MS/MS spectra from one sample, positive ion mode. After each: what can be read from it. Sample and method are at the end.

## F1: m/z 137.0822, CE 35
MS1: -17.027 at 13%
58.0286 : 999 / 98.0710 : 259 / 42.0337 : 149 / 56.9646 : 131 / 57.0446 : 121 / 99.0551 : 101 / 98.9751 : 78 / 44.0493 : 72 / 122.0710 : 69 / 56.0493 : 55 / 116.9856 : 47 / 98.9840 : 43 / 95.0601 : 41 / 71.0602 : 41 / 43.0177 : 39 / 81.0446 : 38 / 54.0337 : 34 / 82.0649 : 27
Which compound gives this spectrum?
Tentative composition C6H9N4+. Retention time: 907 s.

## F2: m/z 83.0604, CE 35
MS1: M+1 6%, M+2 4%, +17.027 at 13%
42.0337 : 999 [C2H4N+] / 83.0601 : 37 [precursor]
What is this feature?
Composition C4H7N2+; not identified further. This scan alone may not settle the call. (p = 0.98). Retention time: 907 s.

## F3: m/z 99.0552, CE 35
42.0337 : 999 [C2H4N+] / 99.0550 : 410 [precursor] / 57.0445 : 382 [C2H5N2+] / 43.0177 : 356 [C2H3O+] / 82.0478 : 225 / 82.0649 : 166 / 56.0493 : 160 [C3H6N+] / 41.0259 : 159 / 58.0524 : 136 / 55.0370 : 131 / 54.0336 : 112 [C3H4N+] / 44.0494 : 100 [C2H6N+] / 57.0571 : 88 / 58.0286 : 83 [C2H4NO+] / 58.0479 : 82 / 43.0370 : 76 / 43.0290 : 70 / 58.0650 : 50
Best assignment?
Ion C4H7N2O+, likely [M+H]+ of C4H6N2O; structure open. (p = 0.82) The spectrum may be mixed. Retention time: 907 s.

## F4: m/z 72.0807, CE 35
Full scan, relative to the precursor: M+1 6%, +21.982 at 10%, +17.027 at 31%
42.0337 : 999 [C2H4N+] / 55.0541 : 833 [C4H7+] / 72.0806 : 771 [precursor] / 57.0571 : 633 / 43.0415 : 348 / 56.0493 : 152 [C3H6N+] / 44.0494 : 147 [C2H6N+] / 43.0177 : 41 / 53.0385 : 37 / 50.7255 : 29 / 54.0336 : 26
What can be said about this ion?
Ion C4H10N+, likely [M+H]+ of C4H9N; structure open. (p = 0.95). Retention time: 908 s.

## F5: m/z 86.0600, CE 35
44.0493 : 999 [C2H6N+] / 42.0337 : 713 [C2H4N+] / 86.0598 : 508 [precursor] / 43.0370 : 359 / 58.0650 : 280 [C3H8N+] / 45.0527 : 226 / 71.0727 : 192 / 41.0384 : 164 [C3H5+] / 43.0177 : 132 [C2H3O+] / 70.0649 : 116 / 55.0540 : 102 / 69.0571 : 98 / 56.0493 : 96 [C3H6N+] / 69.0333 : 90 [C4H5O+] / 69.0697 : 71 / 43.0415 : 56 / 68.0493 : 55 [C4H6N+] / 71.0603 : 49
Best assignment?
Ion C4H8NO+, likely [M+H]+ of C4H7NO; structure open. (p = 0.82) The spectrum may be mixed. Retention time: 910 s.

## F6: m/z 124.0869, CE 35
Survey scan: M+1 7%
42.0337 : 999 [C2H4N+] / 124.0867 : 188 [precursor]
Best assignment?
Composition C6H10N3+; not identified further. This scan alone may not settle the call. (p = 0.96). Retention time: 911 s.
Structure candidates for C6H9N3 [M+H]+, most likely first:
benzene-1,3,5-triamine, Nc1cc(N)cc(N)c1 (0.18)
something else (0.82)

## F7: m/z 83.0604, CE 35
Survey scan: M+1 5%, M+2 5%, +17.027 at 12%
42.0337 : 999 [C2H4N+] / 83.0601 : 44 [precursor]
What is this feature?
Composition C4H7N2+; not identified further. (p = 0.99). Retention time: 912 s.

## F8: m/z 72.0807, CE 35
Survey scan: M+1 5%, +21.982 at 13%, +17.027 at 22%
55.0541 : 999 [C4H7+] / 72.0806 : 973 [precursor] / 42.0337 : 969 [C2H4N+] / 57.0571 : 696 / 43.0415 : 238 / 44.0493 : 222 [C2H6N+] / 56.0493 : 140 [C3H6N+] / 43.0177 : 54 / 53.0384 : 48 / 55.0177 : 21
Identity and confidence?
Ion C4H10N+, likely [M+H]+ of C4H9N; structure open. (p = 0.96). Retention time: 912 s.

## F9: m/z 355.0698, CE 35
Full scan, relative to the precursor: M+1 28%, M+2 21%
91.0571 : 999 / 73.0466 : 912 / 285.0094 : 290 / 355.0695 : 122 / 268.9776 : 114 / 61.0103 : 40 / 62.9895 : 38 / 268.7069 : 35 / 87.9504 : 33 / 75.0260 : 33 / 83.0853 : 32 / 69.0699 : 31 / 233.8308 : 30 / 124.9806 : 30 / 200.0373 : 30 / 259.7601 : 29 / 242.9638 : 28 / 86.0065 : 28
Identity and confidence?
Reads as siloxane background ion. (p = 0.95). Retention time: 914 s.

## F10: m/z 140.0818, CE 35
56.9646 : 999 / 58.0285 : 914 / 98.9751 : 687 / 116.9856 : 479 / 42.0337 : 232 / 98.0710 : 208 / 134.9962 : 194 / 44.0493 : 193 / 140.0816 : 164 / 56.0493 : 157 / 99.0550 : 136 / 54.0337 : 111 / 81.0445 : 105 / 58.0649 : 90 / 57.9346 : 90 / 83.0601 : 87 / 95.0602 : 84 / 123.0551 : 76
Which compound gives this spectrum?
Ion C6H10N3O+, likely [M+H]+ of C6H9N3O; structure open. Much of the strong signal is not assigned to this ion. The spectrum may be mixed. Retention time: 915 s.

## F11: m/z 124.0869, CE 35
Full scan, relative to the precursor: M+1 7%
42.0337 : 999 [C2H4N+] / 124.0867 : 77 [precursor]
Annotation?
Composition C6H10N3+; not identified further. This scan alone may not settle the call. (p = 0.95). Retention time: 916 s.

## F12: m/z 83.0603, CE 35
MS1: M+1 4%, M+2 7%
42.0337 : 999 [C2H4N+] / 83.0602 : 55 [precursor]
What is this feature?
Composition C4H7N2+; not identified further. (p = 0.99). Retention time: 917 s.

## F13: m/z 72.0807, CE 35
55.0541 : 999 [C4H7+] / 72.0806 : 959 [precursor] / 42.0337 : 840 [C2H4N+] / 57.0571 : 703 / 43.0415 : 247 / 44.0494 : 214 [C2H6N+] / 56.0493 : 208 [C3H6N+] / 53.0385 : 76 / 43.0178 : 56 / 55.0177 : 50 / 54.0336 : 37 / 70.3751 : 30 / 61.2979 : 30 / 54.0660 : 30 / 44.0130 : 28 / 43.8521 : 26
What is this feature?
Ion C4H10N+, likely [M+H]+ of C4H9N; structure open. (p = 0.96) The spectrum may be mixed. Retention time: 917 s.

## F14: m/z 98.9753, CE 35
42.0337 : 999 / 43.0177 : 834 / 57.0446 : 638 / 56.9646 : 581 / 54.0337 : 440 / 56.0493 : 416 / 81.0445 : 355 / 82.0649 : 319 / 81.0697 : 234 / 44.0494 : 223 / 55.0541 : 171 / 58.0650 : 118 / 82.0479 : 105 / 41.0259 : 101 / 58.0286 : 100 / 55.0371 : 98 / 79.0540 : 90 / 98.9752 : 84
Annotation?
Neutral losses: C2H2O to 56.9646. The spectrum may be mixed. Retention time: 918 s.

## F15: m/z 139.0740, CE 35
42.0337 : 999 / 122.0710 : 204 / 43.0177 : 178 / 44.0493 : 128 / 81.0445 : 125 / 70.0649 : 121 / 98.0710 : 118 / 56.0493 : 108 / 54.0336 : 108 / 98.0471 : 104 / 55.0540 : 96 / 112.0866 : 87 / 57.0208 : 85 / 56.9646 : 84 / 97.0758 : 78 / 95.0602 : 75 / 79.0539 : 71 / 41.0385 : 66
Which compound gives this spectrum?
Low-mass fragments fit 122.0710 C6H8N3+, 98.0710 C4H8N3+, 97.0758 C5H9N2+, 95.0602 C5H7N2+, 81.0445 C4H5N2+, 79.0539 C6H7+, 70.0649 C4H8N+, 55.0540 C4H7+, 44.0493 C2H6N+, 43.0177 C2H3O+, 41.0385 C3H5+. The spectrum may be mixed. Retention time: 919 s.

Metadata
Organism or sample type: Homo sapiens
MS platform: Thermo Orbitrap Fusion Lumos Tribrid
Study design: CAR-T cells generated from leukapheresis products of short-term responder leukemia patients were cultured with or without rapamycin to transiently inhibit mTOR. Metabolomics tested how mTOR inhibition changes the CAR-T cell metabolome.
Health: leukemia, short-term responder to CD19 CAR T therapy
Material: CAR-T cells
Method: HILIC positive mode
Treatment: untreated control
Sample metadata: outcome: Short term responders
Dataset: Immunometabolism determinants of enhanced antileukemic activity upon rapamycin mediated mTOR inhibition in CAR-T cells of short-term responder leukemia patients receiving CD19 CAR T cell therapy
